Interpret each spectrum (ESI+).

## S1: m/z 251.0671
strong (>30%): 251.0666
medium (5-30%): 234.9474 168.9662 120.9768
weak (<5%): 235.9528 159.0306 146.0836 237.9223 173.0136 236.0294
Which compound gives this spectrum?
Ion formula probably C14H12NaO3+. This scan alone may not settle the call. Retention time: 5.4 min.

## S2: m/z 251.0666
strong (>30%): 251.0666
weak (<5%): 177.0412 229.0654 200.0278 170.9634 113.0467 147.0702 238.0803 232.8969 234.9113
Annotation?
Ion formula probably C14H12NaO3+. This scan alone may not settle the call. Retention time: 5.4 min.

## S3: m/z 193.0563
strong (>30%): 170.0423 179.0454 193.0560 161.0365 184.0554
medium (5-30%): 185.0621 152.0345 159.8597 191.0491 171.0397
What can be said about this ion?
Reads as calcium adduct ion (CaC6H17O2S+). (p = 0.65). Retention time: 5.4 min.

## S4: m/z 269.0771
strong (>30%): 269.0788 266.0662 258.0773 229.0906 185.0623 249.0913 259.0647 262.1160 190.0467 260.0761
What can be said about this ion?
Ion formula probably C14H14NaO4+. This scan alone may not settle the call. Some main peaks are unassigned, so the spectrum may be mixed. Retention time: 5.4 min.

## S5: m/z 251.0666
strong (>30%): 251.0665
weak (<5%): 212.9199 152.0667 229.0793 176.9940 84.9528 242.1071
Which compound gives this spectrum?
Ion formula probably C14H12NaO3+. This scan alone may not settle the call. Retention time: 5.4 min.

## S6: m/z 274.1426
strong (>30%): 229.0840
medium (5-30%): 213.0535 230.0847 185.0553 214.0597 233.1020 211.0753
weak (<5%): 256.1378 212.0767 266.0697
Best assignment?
Ion formula probably C16H20NO3+. This scan alone may not settle the call. (p = 0.80). Retention time: 5.4 min.
Peaks:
m/z 211.0753 C14H11O2+ (C2H9NO lost)
m/z 229.0840 C14H13O3+ (C2H7N lost)

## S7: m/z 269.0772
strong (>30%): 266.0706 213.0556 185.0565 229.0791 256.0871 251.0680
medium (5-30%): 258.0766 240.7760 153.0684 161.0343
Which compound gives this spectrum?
Ion formula probably C14H14NaO4+. This scan alone may not settle the call. Some main peaks are unassigned, so the spectrum may be mixed. Retention time: 5.4 min.

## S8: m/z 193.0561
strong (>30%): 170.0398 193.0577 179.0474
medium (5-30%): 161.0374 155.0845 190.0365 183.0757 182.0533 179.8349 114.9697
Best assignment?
Reads as calcium adduct ion (CaC6H17O2S+). (p = 0.65). Retention time: 5.4 min.

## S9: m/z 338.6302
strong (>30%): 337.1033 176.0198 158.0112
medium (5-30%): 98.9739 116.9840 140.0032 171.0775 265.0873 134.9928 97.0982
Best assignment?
No confident formula. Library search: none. Retention time: 5.5 min.

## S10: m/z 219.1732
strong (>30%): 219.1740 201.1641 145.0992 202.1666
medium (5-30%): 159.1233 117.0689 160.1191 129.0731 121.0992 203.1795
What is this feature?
Composition C15H23O+; not identified further. Retention time: 5.6 min.

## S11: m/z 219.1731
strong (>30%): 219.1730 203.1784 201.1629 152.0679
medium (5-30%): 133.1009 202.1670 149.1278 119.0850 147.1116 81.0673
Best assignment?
Composition C15H23O+; not identified further. Retention time: 5.6 min.

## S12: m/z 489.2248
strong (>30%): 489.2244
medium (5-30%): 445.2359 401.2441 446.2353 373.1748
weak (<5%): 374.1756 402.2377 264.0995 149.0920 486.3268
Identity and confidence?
Ion formula probably C28H34NaO6+. Retention time: 5.6 min.

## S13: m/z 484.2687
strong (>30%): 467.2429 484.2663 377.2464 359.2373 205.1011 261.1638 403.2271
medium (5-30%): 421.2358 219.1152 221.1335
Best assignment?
Ion C28H38NO6+, likely [M+NH4]+ of C28H34O6; structure open. (p = 0.83). Retention time: 5.6 min.
Peaks:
m/z 205.1011 C16H13+
m/z 219.1152 C17H15+
m/z 261.1638 C20H21+
m/z 377.2464 C26H33O2+ (C2H5NO4 lost)
m/z 403.2271 C27H31O3+ (CH7NO3 lost)
m/z 421.2358 C27H33O4+ (CH5NO2 lost)
m/z 467.2429 C28H35O6+ (NH3 lost)
m/z 484.2663 precursor

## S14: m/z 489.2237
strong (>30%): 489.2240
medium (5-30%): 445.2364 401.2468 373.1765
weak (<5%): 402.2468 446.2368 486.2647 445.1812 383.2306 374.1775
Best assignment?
Composition C28H34NaO6+; not identified further. This scan alone may not settle the call. Retention time: 5.6 min.

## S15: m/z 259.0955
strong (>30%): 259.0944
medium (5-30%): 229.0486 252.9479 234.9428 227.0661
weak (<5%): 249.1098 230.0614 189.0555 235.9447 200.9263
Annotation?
Ion formula probably C15H15O4+. Retention time: 5.7 min.

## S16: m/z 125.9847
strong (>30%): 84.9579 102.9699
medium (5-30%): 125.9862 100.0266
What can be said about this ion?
Likely inorganic or metal-containing ion. This scan alone may not settle the call. (p = 0.67). Retention time: 5.7 min.

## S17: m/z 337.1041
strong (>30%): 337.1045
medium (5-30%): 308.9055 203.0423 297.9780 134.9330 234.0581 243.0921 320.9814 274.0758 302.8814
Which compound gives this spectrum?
Ion formula probably C18H18NaO5+. This ion alone may not settle the call. Retention time: 5.7 min.

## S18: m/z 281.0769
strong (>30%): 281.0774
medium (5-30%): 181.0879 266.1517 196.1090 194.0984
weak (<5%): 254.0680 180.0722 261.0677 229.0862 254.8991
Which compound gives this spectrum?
Ion formula probably C15H14NaO4+. This scan alone may not settle the call. Retention time: 5.8 min.

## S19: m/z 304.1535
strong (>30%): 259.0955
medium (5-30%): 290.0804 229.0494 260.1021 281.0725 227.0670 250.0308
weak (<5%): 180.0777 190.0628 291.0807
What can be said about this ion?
Ion formula probably C17H22NO4+. (p = 0.73). Retention time: 5.8 min.
Peaks:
m/z 190.0628 C14H8N+ (C3H14O4 lost)
m/z 227.0670 C14H11O3+ (C3H11NO lost)
m/z 259.0955 C15H15O4+ (C2H7N lost)

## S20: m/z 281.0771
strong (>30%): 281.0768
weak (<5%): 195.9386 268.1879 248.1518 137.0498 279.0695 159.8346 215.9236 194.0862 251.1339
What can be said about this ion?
Ion formula probably C15H14NaO4+. This scan alone may not settle the call. Retention time: 5.8 min.

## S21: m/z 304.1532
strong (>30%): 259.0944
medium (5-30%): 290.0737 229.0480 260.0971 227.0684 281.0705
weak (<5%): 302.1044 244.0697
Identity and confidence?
Ion formula probably C17H22NO4+. (p = 0.73). Retention time: 5.8 min.
Peaks:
m/z 227.0684 C14H11O3+ (C3H11NO lost)
m/z 259.0944 C15H15O4+ (C2H7N lost)

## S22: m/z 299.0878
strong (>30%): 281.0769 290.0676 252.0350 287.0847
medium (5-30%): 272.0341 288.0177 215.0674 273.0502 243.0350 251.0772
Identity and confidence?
Ion formula probably C15H16NaO5+. This scan alone may not settle the call. Some main peaks are unassigned, so the spectrum may be mixed. Retention time: 5.8 min.

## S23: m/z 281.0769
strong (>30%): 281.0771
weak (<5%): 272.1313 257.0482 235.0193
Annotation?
Ion formula probably C15H14NaO4+. This scan alone may not settle the call. Retention time: 5.8 min.

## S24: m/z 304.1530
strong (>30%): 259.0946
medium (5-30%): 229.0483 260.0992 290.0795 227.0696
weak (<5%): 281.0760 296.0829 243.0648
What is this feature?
Ion formula probably C17H22NO4+. (p = 0.73). Retention time: 5.8 min.
Peaks:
m/z 227.0696 C14H11O3+ (C3H11NO lost)
m/z 259.0946 C15H15O4+ (C2H7N lost)

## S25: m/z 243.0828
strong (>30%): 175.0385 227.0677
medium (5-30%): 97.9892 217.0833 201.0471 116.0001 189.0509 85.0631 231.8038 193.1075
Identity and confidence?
Losses from the precursor: 3 H2O to 189.0509. No confident formula. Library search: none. Retention time: 5.9 min.

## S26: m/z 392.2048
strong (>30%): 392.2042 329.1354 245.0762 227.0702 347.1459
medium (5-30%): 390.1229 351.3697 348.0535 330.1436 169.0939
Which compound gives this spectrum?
Ion formula probably C21H30NO6+. This scan alone may not settle the call. Some main peaks are unassigned, so the spectrum may be mixed. Retention time: 5.9 min.

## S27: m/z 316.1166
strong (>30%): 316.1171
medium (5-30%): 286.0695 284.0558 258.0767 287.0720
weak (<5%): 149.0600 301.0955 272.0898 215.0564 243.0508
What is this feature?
Ion formula probably C17H18NO5+. This scan alone may not settle the call. (p = 0.73). Retention time: 6.0 min.
Peaks:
m/z 149.0600 C9H9O2+ (C8H9NO3 lost)
m/z 272.0898 C15H14NO4+ (C2H4O lost)
m/z 286.0695 C15H12NO5+ (C2H6 lost)
m/z 316.1171 precursor

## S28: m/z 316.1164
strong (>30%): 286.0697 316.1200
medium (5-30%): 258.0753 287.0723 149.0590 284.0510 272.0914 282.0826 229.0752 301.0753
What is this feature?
Tentative formulas, best first: C17H18NO5+ 0.54. Top candidate: [M+H]+ of C17H17NO5. Under C17H18NO5+: fragments: 286.0697 C15H12NO5+, 272.0914 C15H14NO4+, 258.0753 C14H12NO4+, 149.0590 C9H9O2+. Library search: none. Retention time: 6.1 min.

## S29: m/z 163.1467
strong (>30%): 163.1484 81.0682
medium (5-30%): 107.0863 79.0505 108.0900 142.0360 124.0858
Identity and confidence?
Composition C12H19+; not identified further. This scan alone may not settle the call. Retention time: 6.2 min.

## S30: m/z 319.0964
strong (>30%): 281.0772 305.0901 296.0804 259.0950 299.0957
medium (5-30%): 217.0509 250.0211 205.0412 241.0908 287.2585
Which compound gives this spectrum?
Ion formula probably C20H15O4+. Some main peaks are unassigned, so the spectrum may be mixed. Retention time: 6.2 min.

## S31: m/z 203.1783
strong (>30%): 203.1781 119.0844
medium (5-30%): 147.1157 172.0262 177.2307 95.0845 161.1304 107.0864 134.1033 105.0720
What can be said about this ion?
Losses from the precursor: C3H6 to 161.1304, C4H8 to 147.1157. Fragments with one fitting formula: 147.1157 C11H15+, 119.0844 C9H11+. No confident formula. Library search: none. Retention time: 6.2 min.

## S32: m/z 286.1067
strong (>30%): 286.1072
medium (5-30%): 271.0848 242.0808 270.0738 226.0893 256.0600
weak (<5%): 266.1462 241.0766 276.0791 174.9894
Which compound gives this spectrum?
Ion C16H16NO4+, likely [M+H]+ of C16H15NO4; structure open. Retention time: 6.3 min.

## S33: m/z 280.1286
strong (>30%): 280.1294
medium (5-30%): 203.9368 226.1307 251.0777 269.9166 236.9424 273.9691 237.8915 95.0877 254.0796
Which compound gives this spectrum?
Composition C16H19NNaO2+; not identified further. This ion alone may not settle the call. Retention time: 6.3 min.

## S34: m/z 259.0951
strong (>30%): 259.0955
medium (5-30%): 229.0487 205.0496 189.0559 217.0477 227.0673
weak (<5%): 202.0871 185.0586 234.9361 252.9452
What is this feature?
Ion C15H15O4+, likely [M+H]+ of C15H14O4; structure open. (p = 0.73). Retention time: 6.4 min.
Peaks:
m/z 185.0586 C12H9O2+ (C3H6O2 lost)
m/z 205.0496 C11H9O4+ (C4H6 lost)
m/z 217.0477 C12H9O4+ (C3H6 lost)
m/z 227.0673 C14H11O3+ (CH4O lost)
m/z 229.0487 C13H9O4+ (C2H6 lost)
m/z 259.0955 precursor

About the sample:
Sample origin: Citrus sinensis
Acquired on: maXis 4G
Preparation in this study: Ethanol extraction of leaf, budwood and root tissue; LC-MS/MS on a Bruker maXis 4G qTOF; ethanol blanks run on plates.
Extract: ethanol
Genotype: rootstock Swingle
Disease rating: 5
Material: Roots
Setting: orchard grove
Strain: Valencia scion
Project: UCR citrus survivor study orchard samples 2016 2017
